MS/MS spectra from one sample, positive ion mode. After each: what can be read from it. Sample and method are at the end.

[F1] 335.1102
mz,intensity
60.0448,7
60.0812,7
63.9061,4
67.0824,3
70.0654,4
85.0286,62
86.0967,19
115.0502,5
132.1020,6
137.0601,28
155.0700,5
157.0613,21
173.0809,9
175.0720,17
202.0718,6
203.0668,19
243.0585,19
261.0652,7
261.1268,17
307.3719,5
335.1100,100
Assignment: Small ions: 157.0613 C6H9N2O3+, 137.0601 C8H9O2+, 132.1020 C6H14NO2+, 115.0502 C4H7N2O2+, 86.0967 C5H12N+, 85.0286 C4H5O2+, 70.0654 C4H8N+, 60.0812 C3H10N+, 60.0448 C2H6NO+. Elutes at 35 s.

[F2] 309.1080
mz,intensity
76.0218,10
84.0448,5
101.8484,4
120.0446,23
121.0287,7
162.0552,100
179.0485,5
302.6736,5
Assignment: [M+H]+ of C14H16N2O6, probably 2-[(4-acetamidobenzoyl)amino]pentanedioic acid, CC(=O)Nc1ccc(C(=O)NC(CCC(=O)O)C(=O)O)cc1. Elutes at 101 s.
Ranked candidates for C14H16N2O6 [M+H]+: 2-[(4-acetamidobenzoyl)amino]pentanedioic acid, CC(=O)Nc1ccc(C(=O)NC(CCC(=O)O)C(=O)O)cc1, p=73% | none of these, p=27%
Peaks: 179.0485 C13H7O+ | 162.0552 C9H8NO2+ | 121.0287 C7H5O2+ | 120.0446 C7H6NO+ | 84.0448 C4H6NO+

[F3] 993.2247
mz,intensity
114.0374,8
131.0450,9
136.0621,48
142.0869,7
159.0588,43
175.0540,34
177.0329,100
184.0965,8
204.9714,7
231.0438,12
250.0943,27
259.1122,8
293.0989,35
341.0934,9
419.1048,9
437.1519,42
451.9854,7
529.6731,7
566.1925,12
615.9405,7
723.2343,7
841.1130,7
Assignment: Small ions: 142.0869 C7H12NO2+, 136.0621 C5H6N5+. Elutes at 34 s.

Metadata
Species: Mus musculus
Instrument: Q Exactive
Sample: extract: methanol-water (1:1); material: liver; method: reverse phase C18, positive ESI, Q Exactive
Project: ABX 3D Mouse Plates 1-16
